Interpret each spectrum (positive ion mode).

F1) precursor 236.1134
S, > 30 %: m/z 159.0655 [C7H11O4+ loss of C2H7NO2]
W, ≤ 10 %: m/z 218.1181 / 117.0547 / 190.1225 / 218.1524 / 192.1023 / 190.0863 / 86.0601 / 99.0441 / 154.0500 / 200.1075 / 172.0605 / 143.0703 / 138.0549 / 111.0441 / 218.0821 / 201.1121
ID: Likely triacetin, CC(=O)OCC(COC(C)=O)OC(C)=O (C9H14O6, [M+NH4]+). Eluted at 2.0 min.
Possible structures for C9H14O6 [M+NH4]+ (probability): 0.82 triacetin, CC(=O)OCC(COC(C)=O)OC(C)=O; 0.04 1,1-diacetyloxypropan-2-yl acetate, CC(=O)OC(C)C(OC(C)=O)OC(C)=O; 0.14 none of these

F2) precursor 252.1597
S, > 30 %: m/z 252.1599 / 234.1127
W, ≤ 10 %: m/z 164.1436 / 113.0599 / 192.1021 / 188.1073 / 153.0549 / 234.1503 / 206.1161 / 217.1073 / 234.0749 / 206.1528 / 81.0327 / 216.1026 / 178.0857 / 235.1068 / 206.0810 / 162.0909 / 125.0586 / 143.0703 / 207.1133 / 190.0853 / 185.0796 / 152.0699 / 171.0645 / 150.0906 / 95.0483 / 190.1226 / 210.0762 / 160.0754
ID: Ion formula probably C14H22NO3+. Eluted at 2.1 min.

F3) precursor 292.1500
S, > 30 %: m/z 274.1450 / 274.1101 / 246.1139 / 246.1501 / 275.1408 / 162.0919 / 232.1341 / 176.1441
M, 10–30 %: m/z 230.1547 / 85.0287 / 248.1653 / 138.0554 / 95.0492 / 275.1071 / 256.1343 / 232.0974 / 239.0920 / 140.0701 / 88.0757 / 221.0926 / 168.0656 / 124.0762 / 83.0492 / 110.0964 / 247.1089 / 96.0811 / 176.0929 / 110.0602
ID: Probably not a sample metabolite as such: calcium adduct ion, CaC11H28N2O2S+. Eluted at 2.1 min.

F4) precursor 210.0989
S, > 30 %: m/z 210.0986 [precursor]
W, ≤ 10 %: m/z 195.0753 [C7H9N5O2+•] / 182.1039 [C7H12N5O+ loss of CO] / 192.1014 / 165.0551 / 192.1382 / 107.0704 / 89.0600 / 178.0494 [C7H6N4O2+•] / 192.0655 [C8H8N4O2+•] / 148.0760 / 87.0441 [C4H7O2+] / 101.0598 [C5H9O2+] / 151.0755 / 153.0773 [C6H9N4O+ loss of C2H3NO] / 99.0439 [C5H7O2+] / 140.0458 [C5H6N3O2+ loss of C3H6N2] / 164.0703 [C7H8N4O+•] / 166.0861 [C7H10N4O+•] / 136.0757 / 112.0505 [C4H6N3O+ loss of C4H6N2O] / 150.0914 / 152.0704 / 143.0703 / 117.0544 / 150.1281 / 164.1069 / 110.0712 [C5H8N3+] / 150.0547 / 115.0754 / 150.1024 / 84.0808 [C5H10N+]
ID: Ion formula probably C8H12N5O2+. Eluted at 2.1 min.

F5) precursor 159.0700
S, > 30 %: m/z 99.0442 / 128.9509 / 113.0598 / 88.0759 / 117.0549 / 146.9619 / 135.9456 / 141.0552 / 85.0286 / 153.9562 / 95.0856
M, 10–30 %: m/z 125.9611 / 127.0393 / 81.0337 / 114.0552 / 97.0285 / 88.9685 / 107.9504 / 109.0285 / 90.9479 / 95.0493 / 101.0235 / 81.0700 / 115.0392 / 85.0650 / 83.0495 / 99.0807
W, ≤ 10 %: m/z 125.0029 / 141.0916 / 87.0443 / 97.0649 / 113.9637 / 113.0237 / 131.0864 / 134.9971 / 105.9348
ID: Reads as inorganic or metal-containing ion. A better scan would help confirm this. Eluted at 2.1 min.

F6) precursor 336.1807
S, > 30 %: m/z 336.1813 [precursor]
M, 10–30 %: m/z 176.0920 [C7H14NO4+]
W, ≤ 10 %: m/z 101.0600 [C5H9O2+] / 318.1374 / 97.0284 [C5H5O2+] / 319.1297 / 318.1781 / 190.1082 [C8H16NO4+] / 318.0999 / 140.0708 [C7H10NO2+] / 105.0700 [C8H9+] / 83.0495 [C5H7O+] / 111.0441 [C6H7O2+] / 166.1230 [C10H16NO+] / 278.1403 [C15H20NO4+ loss of C3H6O] / 300.1595 [C18H22NO3+ loss of 2 H2O] / 138.0549 [C7H8NO2+] / 87.0441 [C4H7O2+] / 85.0284 / 125.0600 / 292.1933 / 290.1458 / 99.0444 / 255.0869 / 124.0759 / 160.0971 / 301.0915 / 116.0710 / 319.0941 / 155.0821 / 283.0822 / 162.0925 / 290.1084 / 97.0653 / 112.0757 / 158.0809
ID: Ion formula probably C18H26NO5+. A better scan would help confirm this. Eluted at 2.1 min.

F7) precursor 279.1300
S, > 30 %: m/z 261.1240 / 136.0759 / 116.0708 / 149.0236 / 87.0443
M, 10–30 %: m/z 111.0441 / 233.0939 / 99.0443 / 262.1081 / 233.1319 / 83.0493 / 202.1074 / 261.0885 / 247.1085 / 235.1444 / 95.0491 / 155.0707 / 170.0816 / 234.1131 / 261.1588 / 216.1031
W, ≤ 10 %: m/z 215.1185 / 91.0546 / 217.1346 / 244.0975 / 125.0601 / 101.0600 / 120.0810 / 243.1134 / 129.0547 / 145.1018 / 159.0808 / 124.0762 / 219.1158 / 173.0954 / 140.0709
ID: By mass alone: 170.0816 C8H12NO3+, 155.0707 C8H11O3+, 136.0759 C8H10NO+, 129.0547 C6H9O3+, 125.0601 C7H9O2+, 120.0810 C8H10N+, 116.0708 C5H10NO2+, 111.0441 C6H7O2+, 101.0600 C5H9O2+, 99.0443 C5H7O2+, 95.0491 C6H7O+, 91.0546 C7H7+, 87.0443 C4H7O2+, 83.0493 C5H7O+. Often a marker: 136.0759 (tyrosine immonium); isomers are possible. Formula: undetermined. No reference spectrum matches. Eluted at 2.2 min.

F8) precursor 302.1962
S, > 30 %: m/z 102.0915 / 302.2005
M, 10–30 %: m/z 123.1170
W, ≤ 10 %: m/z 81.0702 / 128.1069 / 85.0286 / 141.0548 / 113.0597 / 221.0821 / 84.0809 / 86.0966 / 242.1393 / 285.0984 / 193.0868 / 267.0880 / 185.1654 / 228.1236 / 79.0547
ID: Ranked ion formulas (unconfirmed): C15H28NO5+ (82% of fragment height). Top candidate: [M+H]+ of C15H27NO5. Assuming C15H28NO5+: fragments: 128.1069 C7H14NO+, 123.1170 C9H15+, 102.0915 C5H12NO+, 81.0702 C6H9+. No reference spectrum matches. Eluted at 2.2 min.

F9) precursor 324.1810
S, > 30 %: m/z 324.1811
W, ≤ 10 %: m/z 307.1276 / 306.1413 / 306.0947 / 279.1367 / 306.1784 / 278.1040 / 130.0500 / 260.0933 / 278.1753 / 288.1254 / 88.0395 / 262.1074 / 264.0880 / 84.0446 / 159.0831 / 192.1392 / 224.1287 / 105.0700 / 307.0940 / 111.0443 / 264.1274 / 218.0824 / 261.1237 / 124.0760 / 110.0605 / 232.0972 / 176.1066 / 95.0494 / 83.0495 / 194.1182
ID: Ion formula probably C17H26NO5+. A better scan would help confirm this. Eluted at 2.2 min.

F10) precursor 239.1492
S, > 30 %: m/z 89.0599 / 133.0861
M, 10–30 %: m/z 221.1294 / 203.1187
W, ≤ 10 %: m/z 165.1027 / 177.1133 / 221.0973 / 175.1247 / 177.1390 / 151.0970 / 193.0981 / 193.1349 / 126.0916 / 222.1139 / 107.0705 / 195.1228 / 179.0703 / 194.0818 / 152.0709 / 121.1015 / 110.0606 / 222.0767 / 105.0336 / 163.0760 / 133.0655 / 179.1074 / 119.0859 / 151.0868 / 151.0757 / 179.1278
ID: By mass alone: 165.1027 C9H13N2O+, 133.0861 C6H13O3+, 89.0599 C4H9O2+. Often a marker: 133.0861 (polyethylene glycol unit), 89.0599 (polyethylene glycol unit); isomers are possible. Ranked ion formulas (unconfirmed): C10H23O6+ (44% of fragment height). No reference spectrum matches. Eluted at 2.2 min.

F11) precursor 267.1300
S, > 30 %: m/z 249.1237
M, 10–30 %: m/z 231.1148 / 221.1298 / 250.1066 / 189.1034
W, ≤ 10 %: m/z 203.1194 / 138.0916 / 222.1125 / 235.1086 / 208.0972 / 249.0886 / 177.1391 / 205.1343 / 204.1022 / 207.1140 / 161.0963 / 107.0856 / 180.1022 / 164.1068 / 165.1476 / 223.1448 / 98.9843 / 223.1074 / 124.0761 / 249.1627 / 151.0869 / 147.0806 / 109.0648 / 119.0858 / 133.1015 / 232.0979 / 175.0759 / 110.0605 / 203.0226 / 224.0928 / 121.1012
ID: Probably not a sample metabolite as such: calcium adduct ion, CaC10H27O3S+. Eluted at 2.2 min.

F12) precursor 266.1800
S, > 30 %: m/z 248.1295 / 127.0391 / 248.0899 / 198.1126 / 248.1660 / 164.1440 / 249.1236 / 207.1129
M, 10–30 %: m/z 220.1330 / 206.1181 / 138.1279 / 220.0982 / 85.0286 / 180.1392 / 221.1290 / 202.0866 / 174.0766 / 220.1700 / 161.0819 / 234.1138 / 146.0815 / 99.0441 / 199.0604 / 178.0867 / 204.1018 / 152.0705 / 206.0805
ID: Formula: undetermined. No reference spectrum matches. Eluted at 2.3 min.

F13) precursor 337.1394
S, > 30 %: m/z 337.1401 [precursor] / 319.1288 [C16H19N2O5+ loss of H2O]
M, 10–30 %: m/z 301.1179 [C16H17N2O4+ loss of 2 H2O]
W, ≤ 10 %: m/z 275.1397 [C15H19N2O3+ loss of CH2O3] / 291.1342 [C15H19N2O4+ loss of CH2O2] / 319.0914 / 305.1131 [C15H17N2O5+ loss of CH4O] / 319.1656 / 320.1189 / 273.1221 / 246.1011 / 277.1185 [C14H17N2O4+ loss of C2H4O2] / 287.1025 [C15H15N2O4+ loss of CH6O2] / 259.1072 [C14H15N2O3+ loss of C2H6O3] / 293.1509 [C15H21N2O4+ loss of CO2] / 205.0972 [C11H13N2O2+] / 247.1081 [C13H15N2O3+ loss of C3H6O3] / 261.1226 / 192.0658 [C10H10NO3+] / 125.0600 [C7H9O2+] / 275.1054 / 291.0994 / 163.0757 / 85.0286 / 99.0442 / 124.0761 / 168.0661 / 147.0808 / 164.0703 / 274.1078 / 277.1568 / 185.0956 / 122.0602 / 140.0709 / 176.1070 / 241.0966
ID: Likely formula C16H20N2O6 ([M+H]+, ion C16H21N2O6+). Eluted at 2.3 min.

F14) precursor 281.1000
S, > 30 %: m/z 136.0620 [C5H6N5+] / 162.0414 [C6H4N5O+]
M, 10–30 %: m/z 263.1392 / 245.1291
W, ≤ 10 %: m/z 120.0657 [C4H10NO3+] / 281.1014 [precursor] / 124.0760 [C7H10NO+] / 263.1044 / 264.1228 / 176.1071 / 235.1460 / 249.1249 / 218.1185 / 219.1491 / 178.1099 / 246.1126 / 221.1289 / 111.0444 / 193.0974 / 195.1133 / 96.0809 / 237.1233 / 217.1339 / 119.0854 / 231.1126 / 175.1117 / 264.0871 / 224.1286 / 190.0863 / 109.0652 / 102.0550 / 235.1092 / 217.0995 / 221.0946
ID: [M+H]+ of C10H12N6O4; best candidate, uncertain: 3-hydroxy-2-(7H-purin-6-ylcarbamoylamino)butanoic acid, CC(O)C(NC(=O)Nc1ncnc2nc[nH]c12)C(=O)O. Eluted at 2.4 min.
Possible structures for C10H12N6O4 [M+H]+ (probability): 0.63 3-hydroxy-2-(7H-purin-6-ylcarbamoylamino)butanoic acid, CC(O)C(NC(=O)Nc1ncnc2nc[nH]c12)C(=O)O; 0.37 none of these

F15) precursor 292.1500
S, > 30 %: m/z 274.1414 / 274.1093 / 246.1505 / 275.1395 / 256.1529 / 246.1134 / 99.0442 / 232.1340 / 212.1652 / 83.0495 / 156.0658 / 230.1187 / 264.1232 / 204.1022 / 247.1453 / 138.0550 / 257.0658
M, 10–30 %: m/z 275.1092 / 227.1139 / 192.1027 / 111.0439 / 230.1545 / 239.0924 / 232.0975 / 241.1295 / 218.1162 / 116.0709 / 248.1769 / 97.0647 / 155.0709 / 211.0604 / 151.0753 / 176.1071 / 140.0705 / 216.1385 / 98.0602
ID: By mass alone: 156.0658 C7H10NO3+, 155.0709 C8H11O3+, 140.0705 C7H10NO2+, 116.0709 C5H10NO2+, 99.0442 C5H7O2+, 98.0602 C5H8NO+, 97.0647 C6H9O+, 83.0495 C5H7O+. Formula: undetermined. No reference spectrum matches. Eluted at 2.5 min.

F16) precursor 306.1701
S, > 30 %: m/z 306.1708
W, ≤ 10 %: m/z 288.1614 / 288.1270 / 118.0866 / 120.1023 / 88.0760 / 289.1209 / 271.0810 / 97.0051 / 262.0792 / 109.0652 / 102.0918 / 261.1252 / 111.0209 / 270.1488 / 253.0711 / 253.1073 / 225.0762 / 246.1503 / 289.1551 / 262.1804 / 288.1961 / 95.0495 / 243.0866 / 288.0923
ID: Ion formula probably C17H24NO4+. Eluted at 2.5 min.

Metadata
Source given for the study: environmental samples
MS platform: Q Exactive
Preparation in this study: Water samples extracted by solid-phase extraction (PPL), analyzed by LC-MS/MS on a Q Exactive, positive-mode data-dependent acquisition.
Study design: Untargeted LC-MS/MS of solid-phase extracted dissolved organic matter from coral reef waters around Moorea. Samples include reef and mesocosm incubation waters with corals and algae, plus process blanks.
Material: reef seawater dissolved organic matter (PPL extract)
Setting: coral reef, Moorea
Extract: solid-phase extraction (PPL)
Dataset: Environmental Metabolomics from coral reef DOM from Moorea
